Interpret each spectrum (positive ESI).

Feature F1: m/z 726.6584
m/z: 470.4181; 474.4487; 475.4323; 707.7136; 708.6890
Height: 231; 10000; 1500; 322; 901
Ion formula probably C44H88NO6+. Confidence 0.71. RT 23.1 min.
Peak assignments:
- 474.4487 = C28H60NO4+
- 475.4323 = C28H59O5+

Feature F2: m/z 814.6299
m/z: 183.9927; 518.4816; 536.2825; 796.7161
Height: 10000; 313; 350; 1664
Ion formula probably C46H89NO8P+. A better scan would help confirm this. RT 23.2 min.

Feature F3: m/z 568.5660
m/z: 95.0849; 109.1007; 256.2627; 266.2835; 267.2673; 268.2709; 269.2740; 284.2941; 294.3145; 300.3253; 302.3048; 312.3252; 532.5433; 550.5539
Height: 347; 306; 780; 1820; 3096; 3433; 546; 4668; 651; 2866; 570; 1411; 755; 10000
Likely the lipid Cer 36:0;O2 (C36H73NO3, [M+H]+). Confidence 0.89. RT 23.2 min.
Peak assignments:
- 256.2627 = C16H34NO+
- 266.2835 = C18H36N+
- 267.2673 = C18H35O+
- 284.2941 = C18H38NO+
- 294.3145 = C20H40N+
- 300.3253 = C19H42NO+
- 302.3048 = C18H40NO2+
- 312.3252 = C20H42NO+
- 532.5433 = C36H70NO+ (loss of 2 H2O)
- 550.5539 = C36H72NO2+ (loss of H2O)

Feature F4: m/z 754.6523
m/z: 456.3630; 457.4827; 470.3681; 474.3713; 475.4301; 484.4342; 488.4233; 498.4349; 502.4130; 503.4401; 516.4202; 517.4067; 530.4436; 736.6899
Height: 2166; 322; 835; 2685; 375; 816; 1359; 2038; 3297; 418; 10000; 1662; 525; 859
Ion formula C45H88NO7+; adduct and structure open. RT 23.3 min.

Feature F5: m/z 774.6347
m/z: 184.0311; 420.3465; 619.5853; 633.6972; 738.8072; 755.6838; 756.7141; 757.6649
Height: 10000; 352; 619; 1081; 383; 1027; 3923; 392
Likely the lipid PE O-39:1 (C44H88NO7P, [M+H]+). A better scan would help confirm this. Confidence 0.80. RT 23.3 min.

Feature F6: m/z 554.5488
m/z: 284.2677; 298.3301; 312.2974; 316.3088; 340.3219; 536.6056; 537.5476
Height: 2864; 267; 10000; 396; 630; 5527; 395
Ion formula C35H72NO3+; adduct and structure open. A better scan would help confirm this. Much of the strong signal is not assigned to this ion. RT 23.3 min.

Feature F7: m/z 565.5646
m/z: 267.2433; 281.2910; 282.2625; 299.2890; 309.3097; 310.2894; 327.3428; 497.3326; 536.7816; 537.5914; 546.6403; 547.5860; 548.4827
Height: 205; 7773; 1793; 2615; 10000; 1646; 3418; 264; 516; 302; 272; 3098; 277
Ion formula C36H73N2O2+; adduct and structure open. A better scan would help confirm this. Much of the strong signal is not assigned to this ion. RT 23.3 min.

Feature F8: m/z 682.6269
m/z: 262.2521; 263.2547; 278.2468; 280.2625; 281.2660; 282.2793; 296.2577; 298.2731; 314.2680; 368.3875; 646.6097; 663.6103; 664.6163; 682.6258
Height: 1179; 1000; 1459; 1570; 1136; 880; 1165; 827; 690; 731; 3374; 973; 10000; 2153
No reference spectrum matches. No confident formula. Mass differences fit H2O to 664.6163. RT 23.4 min.

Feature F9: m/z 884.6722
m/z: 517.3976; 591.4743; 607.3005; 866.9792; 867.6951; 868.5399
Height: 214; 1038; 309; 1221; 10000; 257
Ion formula C57H90NO6+; adduct and structure open. A better scan would help confirm this. Much of the strong signal is not assigned to this ion. RT 23.4 min.

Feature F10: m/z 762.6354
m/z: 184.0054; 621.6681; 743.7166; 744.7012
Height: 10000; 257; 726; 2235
Ion formula probably C43H89NO7P+. A better scan would help confirm this. Much of the strong signal is not assigned to this ion. RT 23.4 min.

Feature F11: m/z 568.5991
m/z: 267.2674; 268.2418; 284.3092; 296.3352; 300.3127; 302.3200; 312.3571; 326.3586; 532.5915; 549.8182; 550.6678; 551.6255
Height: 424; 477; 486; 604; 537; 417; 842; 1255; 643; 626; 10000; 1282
Reads as inorganic or metal-containing ion. A better scan would help confirm this. Confidence 0.71. RT 23.5 min.

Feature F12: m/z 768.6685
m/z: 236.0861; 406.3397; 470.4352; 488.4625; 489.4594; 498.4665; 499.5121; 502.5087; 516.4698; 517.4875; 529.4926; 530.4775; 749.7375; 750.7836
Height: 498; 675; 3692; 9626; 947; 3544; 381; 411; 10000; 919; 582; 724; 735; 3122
Ion formula C46H90NO7+; adduct and structure open. A better scan would help confirm this. RT 23.5 min.

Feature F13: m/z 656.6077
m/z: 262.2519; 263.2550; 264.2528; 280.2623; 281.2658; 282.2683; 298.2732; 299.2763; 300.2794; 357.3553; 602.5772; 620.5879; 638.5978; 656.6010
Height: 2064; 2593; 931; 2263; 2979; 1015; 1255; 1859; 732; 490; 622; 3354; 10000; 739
Ion formula probably C40H80NO5+. What was isolated is the M+2 isotope of that ion. RT 23.5 min.

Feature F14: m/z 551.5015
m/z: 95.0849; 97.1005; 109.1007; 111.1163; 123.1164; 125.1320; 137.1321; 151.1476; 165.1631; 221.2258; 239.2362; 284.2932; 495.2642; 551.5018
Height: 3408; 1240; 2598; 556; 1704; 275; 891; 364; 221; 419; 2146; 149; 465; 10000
Ion formula C35H67O4+; adduct and structure open. Class: Glycerolipids. Confidence 1.00. RT 23.5 min.
Peak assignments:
- 95.0849 = C7H11+
- 97.1005 = C7H13+
- 109.1007 = C8H13+
- 111.1163 = C8H15+
- 123.1164 = C9H15+
- 125.1320 = C9H17+
- 137.1321 = C10H17+
- 151.1476 = C11H19+
- 165.1631 = C12H21+
- 221.2258 = C16H29+
- 239.2362 = C16H31O+
- 551.5018 = C35H67O4+ precursor

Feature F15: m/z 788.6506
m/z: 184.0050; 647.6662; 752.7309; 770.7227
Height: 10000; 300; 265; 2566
Ion formula probably C45H91NO7P+. A better scan would help confirm this. Much of the strong signal is not assigned to this ion. RT 23.5 min.

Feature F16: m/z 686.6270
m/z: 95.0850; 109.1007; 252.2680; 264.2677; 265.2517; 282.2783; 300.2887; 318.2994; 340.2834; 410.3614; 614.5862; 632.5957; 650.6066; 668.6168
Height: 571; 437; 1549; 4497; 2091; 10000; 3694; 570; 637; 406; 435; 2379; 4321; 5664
Tentatively the lipid Cer 41:0;O5 (C41H83NO6, [M+H]+). Confidence 0.78. RT 23.5 min.
Peak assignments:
- 95.0850 = C7H11+
- 109.1007 = C8H13+
- 252.2680 = C17H34N+
- 264.2677 = C18H34N+
- 265.2517 = C18H33O+
- 282.2783 = C18H36NO+
- 300.2887 = C18H38NO2+
- 318.2994 = C18H40NO3+
- 340.2834 = C20H38NO3+
- 614.5862 = C41H76NO2+ (loss of H8O4)
- 632.5957 = C41H78NO3+ (loss of 3 H2O)
- 650.6066 = C41H80NO4+ (loss of 2 H2O)
- 668.6168 = C41H82NO5+ (loss of H2O)

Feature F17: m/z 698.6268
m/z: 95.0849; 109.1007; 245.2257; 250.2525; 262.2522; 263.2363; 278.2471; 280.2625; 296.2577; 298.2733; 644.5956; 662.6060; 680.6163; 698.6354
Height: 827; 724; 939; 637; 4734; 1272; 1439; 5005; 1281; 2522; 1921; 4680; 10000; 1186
Likely formula C42H83NO6 ([M+H]+, ion C42H84NO6+). Class: Sphingolipids. Confidence 0.99. RT 23.5 min.
Peak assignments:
- 95.0849 = C7H11+
- 109.1007 = C8H13+
- 245.2257 = C18H29+
- 250.2525 = C17H32N+
- 262.2522 = C18H32N+
- 263.2363 = C18H31O+
- 278.2471 = C18H32NO+
- 280.2625 = C18H34NO+
- 296.2577 = C18H34NO2+
- 298.2733 = C18H36NO2+
- 644.5956 = C42H78NO3+ (loss of 3 H2O)
- 662.6060 = C42H80NO4+ (loss of 2 H2O)
- 680.6163 = C42H82NO5+ (loss of H2O)

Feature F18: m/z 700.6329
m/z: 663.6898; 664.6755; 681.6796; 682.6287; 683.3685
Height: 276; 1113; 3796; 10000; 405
Ion formula C42H84NO6+; adduct and structure open. What was isolated is the M+2 isotope of that ion. RT 23.6 min.

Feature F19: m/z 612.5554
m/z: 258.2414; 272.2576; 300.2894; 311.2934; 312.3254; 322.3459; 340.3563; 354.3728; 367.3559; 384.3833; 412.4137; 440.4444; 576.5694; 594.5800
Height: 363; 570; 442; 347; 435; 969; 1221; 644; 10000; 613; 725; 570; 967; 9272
Reads as inorganic or metal-containing ion. A better scan would help confirm this. Confidence 0.78. RT 23.6 min.

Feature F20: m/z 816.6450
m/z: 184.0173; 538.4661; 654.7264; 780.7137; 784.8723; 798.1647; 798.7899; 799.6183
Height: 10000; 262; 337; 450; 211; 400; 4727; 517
Ion formula probably C46H91NO8P+. A better scan would help confirm this. RT 23.6 min.

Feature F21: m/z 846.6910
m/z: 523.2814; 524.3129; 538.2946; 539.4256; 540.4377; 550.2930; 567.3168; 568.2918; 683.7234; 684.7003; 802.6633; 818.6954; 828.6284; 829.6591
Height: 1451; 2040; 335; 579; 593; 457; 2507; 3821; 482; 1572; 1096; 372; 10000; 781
Ion formula probably C48H97NO8P+. A better scan would help confirm this. Much of the strong signal is not assigned to this ion. RT 23.6 min.

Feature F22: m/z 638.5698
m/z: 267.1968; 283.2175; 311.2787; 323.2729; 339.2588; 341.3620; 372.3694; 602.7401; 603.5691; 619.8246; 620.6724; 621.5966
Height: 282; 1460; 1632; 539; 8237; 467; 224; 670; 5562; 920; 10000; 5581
Ion formula probably C39H76NO5+. A better scan would help confirm this. Much of the strong signal is not assigned to this ion. RT 23.7 min.

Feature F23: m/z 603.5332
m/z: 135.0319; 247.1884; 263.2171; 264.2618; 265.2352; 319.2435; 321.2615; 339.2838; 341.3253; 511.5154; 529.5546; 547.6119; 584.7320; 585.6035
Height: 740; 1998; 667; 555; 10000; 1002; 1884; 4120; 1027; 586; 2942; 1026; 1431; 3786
Ion formula C39H71O4+; adduct and structure open. A better scan would help confirm this. Much of the strong signal is not assigned to this ion. RT 23.7 min.

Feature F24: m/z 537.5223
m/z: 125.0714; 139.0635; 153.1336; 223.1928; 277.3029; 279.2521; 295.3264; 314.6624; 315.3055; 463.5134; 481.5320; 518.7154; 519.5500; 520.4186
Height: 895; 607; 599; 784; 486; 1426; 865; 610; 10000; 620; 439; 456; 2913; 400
Ion formula probably C35H69O3+. A better scan would help confirm this. Much of the strong signal is not assigned to this ion. RT 23.7 min.

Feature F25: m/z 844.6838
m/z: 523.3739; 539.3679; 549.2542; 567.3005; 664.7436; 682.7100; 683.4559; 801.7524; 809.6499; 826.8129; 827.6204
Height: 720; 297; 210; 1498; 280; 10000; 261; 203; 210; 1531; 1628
Ion formula probably C48H94NO10+. A better scan would help confirm this. RT 23.7 min.

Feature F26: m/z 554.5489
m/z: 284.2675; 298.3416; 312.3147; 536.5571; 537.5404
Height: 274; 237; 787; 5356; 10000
Ion formula probably C35H72NO3+. Much of the strong signal is not assigned to this ion. RT 23.7 min.

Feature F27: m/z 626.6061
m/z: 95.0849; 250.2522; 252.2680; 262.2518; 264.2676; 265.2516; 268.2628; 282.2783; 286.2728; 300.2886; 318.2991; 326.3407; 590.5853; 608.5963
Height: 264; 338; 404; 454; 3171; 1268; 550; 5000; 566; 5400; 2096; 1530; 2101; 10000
Tentatively the lipid Cer 39:0;O3 (C39H79NO4, [M+H]+). Confidence 0.61. RT 23.8 min.
Peak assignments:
- 252.2680 = C17H34N+
- 262.2518 = C18H32N+
- 264.2676 = C18H34N+
- 265.2516 = C18H33O+
- 268.2628 = C17H34NO+
- 282.2783 = C18H36NO+
- 286.2728 = C17H36NO2+
- 300.2886 = C18H38NO2+
- 318.2991 = C18H40NO3+
- 326.3407 = C21H44NO+
- 590.5853 = C39H76NO2+ (loss of 2 H2O)
- 608.5963 = C39H78NO3+ (loss of H2O)

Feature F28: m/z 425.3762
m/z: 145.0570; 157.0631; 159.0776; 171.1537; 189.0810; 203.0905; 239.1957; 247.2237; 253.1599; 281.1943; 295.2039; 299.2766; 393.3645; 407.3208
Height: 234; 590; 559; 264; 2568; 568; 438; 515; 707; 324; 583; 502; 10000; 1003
Ion formula C30H49O+; adduct and structure open. A better scan would help confirm this. Much of the strong signal is not assigned to this ion. RT 23.8 min.

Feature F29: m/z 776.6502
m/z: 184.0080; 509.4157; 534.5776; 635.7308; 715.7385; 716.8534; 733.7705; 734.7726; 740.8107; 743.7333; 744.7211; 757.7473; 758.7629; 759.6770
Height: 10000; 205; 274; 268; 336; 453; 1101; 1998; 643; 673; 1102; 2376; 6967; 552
Ion formula probably C44H91NO7P+. A better scan would help confirm this. RT 23.8 min.

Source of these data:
Source given for the study: soil microbial community
Mass spectrometer: LTQ Orbitrap Velos Pro
Treatment: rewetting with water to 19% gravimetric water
Time: 30 min after wet-up
Method: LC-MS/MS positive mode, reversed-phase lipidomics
Material: arid grassland soil
Study: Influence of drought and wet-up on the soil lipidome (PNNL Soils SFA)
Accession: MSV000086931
